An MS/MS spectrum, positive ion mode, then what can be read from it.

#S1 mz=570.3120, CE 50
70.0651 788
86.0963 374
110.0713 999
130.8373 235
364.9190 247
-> Ranked ion formulas (unconfirmed): C26H44N5O9+ (72% of fragment height). Small ions: 110.0713 C5H8N3+, 86.0963 C5H12N+, 70.0651 C4H8N+. Elutes at 7.0 min.

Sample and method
Source: Escherichia coli
Acquired on: Thermo Orbitrap Exploris 240
Dose: 4x MIC
Material: culture supernatant
Strain: clinical isolate
Time: 0 h
Title: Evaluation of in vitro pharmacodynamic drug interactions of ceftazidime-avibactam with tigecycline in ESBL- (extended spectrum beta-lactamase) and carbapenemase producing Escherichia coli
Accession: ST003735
